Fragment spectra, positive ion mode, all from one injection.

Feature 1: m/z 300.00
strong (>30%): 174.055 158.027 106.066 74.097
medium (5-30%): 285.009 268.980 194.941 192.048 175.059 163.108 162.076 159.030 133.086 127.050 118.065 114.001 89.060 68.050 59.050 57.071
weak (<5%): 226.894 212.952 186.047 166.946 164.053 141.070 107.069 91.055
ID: Fragments with one fitting formula: 89.060 C4H9O2+, 74.097 C4H12N+, 68.050 C4H6N+. No formula scored well. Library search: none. RT 2.4 min.

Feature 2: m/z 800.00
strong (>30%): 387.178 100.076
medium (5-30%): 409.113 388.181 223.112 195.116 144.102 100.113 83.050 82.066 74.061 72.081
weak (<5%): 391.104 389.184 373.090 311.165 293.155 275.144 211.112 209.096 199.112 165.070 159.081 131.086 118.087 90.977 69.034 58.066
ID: Fragments with one fitting formula: 144.102 C7H14NO2+, 100.113 C6H14N+, 100.076 C5H10NO+, 83.050 C5H7O+, 82.066 C5H8N+, 74.061 C3H8NO+. No formula scored well. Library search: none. RT 2.0 min.

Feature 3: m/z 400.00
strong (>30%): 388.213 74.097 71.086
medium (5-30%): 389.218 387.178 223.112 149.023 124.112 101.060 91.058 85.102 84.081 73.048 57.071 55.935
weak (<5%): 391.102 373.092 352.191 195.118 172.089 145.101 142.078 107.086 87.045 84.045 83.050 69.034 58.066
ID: Fragments with one fitting formula: 124.112 C8H14N+, 101.060 C5H9O2+, 85.102 C6H13+, 84.081 C5H10N+, 74.097 C4H12N+, 71.086 C5H11+. No formula scored well. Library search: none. RT 2.0 min.

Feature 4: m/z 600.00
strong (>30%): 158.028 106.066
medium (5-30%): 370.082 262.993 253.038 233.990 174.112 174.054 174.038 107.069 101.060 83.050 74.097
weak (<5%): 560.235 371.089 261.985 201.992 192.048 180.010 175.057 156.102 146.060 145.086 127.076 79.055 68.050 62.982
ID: Fragments with one fitting formula: 174.112 C8H16NO3+, 106.066 C7H8N+, 101.060 C5H9O2+, 83.050 C5H7O+, 74.097 C4H12N+. No formula scored well. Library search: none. RT 2.4 min.

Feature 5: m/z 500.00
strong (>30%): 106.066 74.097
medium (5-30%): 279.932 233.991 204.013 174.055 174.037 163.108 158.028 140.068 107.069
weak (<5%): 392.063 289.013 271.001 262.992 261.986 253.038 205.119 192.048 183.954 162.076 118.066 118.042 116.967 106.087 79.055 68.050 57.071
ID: Fragments with one fitting formula: 163.108 C6H15N2O3+, 106.066 C7H8N+, 74.097 C4H12N+. No formula scored well. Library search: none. RT 2.4 min.

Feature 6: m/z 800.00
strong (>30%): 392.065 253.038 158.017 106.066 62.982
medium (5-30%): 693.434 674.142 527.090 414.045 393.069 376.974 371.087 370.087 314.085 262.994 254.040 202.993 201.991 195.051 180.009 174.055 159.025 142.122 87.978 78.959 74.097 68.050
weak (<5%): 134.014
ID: Fragments with one fitting formula: 106.066 C7H8N+, 74.097 C4H12N+, 68.050 C4H6N+. No formula scored well. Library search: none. RT 2.4 min.

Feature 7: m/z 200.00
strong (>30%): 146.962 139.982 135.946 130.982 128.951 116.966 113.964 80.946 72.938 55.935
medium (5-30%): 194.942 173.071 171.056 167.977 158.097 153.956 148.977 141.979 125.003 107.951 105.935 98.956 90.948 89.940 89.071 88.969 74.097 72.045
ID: Likely inorganic or metal-containing ion. Confidence 0.80. RT 2.1 min.

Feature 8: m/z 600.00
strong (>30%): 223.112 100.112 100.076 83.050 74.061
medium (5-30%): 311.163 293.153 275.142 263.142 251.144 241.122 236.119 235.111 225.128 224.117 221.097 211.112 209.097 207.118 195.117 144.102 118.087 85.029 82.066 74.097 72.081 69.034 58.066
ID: Fragments with one fitting formula: 144.102 C7H14NO2+, 118.087 C5H12NO2+, 100.112 C6H14N+, 100.076 C5H10NO+, 85.029 C4H5O2+, 83.050 C5H7O+, 74.097 C4H12N+, 74.061 C3H8NO+, 69.034 C4H5O+. No formula scored well. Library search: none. RT 2.0 min.

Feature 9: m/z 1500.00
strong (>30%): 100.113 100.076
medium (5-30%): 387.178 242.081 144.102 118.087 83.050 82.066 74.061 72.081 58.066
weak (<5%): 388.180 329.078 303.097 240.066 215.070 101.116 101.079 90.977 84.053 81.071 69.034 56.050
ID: Fragments with one fitting formula: 144.102 C7H14NO2+, 118.087 C5H12NO2+, 100.113 C6H14N+, 100.076 C5H10NO+, 83.050 C5H7O+, 82.066 C5H8N+, 74.061 C3H8NO+, 72.081 C4H10N+. No formula scored well. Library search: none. RT 2.0 min.

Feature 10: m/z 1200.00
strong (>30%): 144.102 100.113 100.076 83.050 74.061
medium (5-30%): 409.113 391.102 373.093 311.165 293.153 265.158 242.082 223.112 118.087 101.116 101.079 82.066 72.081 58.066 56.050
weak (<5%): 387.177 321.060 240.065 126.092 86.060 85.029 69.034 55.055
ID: Fragments with one fitting formula: 144.102 C7H14NO2+, 118.087 C5H12NO2+, 100.113 C6H14N+, 100.076 C5H10NO+, 83.050 C5H7O+, 82.066 C5H8N+, 74.061 C3H8NO+, 72.081 C4H10N+. No formula scored well. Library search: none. RT 2.0 min.

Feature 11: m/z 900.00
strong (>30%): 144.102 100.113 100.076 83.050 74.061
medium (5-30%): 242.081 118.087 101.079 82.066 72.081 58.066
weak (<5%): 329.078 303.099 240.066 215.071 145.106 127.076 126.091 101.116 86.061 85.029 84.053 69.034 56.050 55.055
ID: Fragments with one fitting formula: 144.102 C7H14NO2+, 118.087 C5H12NO2+, 100.113 C6H14N+, 100.076 C5H10NO+, 83.050 C5H7O+, 82.066 C5H8N+, 74.061 C3H8NO+, 72.081 C4H10N+. No formula scored well. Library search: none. RT 2.0 min.

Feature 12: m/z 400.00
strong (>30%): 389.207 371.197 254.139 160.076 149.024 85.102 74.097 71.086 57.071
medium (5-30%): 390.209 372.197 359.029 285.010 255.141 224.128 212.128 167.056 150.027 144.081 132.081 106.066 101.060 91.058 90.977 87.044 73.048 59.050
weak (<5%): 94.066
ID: Fragments with one fitting formula: 144.081 C10H10N+, 132.081 C9H10N+, 106.066 C7H8N+, 101.060 C5H9O2+, 87.044 C4H7O2+, 85.102 C6H13+, 74.097 C4H12N+, 71.086 C5H11+, 59.050 C3H7O+. No formula scored well. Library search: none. RT 1.4 min.

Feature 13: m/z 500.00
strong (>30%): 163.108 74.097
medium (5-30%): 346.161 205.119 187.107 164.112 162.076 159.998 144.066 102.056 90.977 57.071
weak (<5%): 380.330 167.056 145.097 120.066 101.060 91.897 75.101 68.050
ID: Fragments with one fitting formula: 163.108 C6H15N2O3+, 144.066 C6H10NO3+, 102.056 C4H8NO2+, 74.097 C4H12N+. No formula scored well. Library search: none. RT 1.5 min.

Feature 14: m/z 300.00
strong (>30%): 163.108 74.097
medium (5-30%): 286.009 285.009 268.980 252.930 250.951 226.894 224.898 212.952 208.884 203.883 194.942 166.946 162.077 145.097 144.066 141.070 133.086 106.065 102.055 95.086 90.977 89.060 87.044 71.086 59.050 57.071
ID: Fragments with one fitting formula: 95.086 C7H11+, 89.060 C4H9O2+, 87.044 C4H7O2+, 74.097 C4H12N+. No formula scored well. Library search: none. RT 1.9 min.

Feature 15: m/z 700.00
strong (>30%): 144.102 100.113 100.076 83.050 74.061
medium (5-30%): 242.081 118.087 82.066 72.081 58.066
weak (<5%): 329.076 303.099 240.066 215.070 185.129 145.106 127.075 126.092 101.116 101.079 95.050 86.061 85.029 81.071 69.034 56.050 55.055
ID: Fragments with one fitting formula: 144.102 C7H14NO2+, 118.087 C5H12NO2+, 100.113 C6H14N+, 100.076 C5H10NO+, 83.050 C5H7O+, 82.066 C5H8N+, 74.061 C3H8NO+, 72.081 C4H10N+. No formula scored well. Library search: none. RT 2.1 min.

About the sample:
Acquired on: Q Exactive HF
Preparation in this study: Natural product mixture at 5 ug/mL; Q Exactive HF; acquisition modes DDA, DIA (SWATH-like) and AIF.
Dose: 5 ug/mL
Run type: standard
Method: data-independent acquisition (DIA/SWATH), Q Exactive HF
Material: mixture of natural product standards
Project: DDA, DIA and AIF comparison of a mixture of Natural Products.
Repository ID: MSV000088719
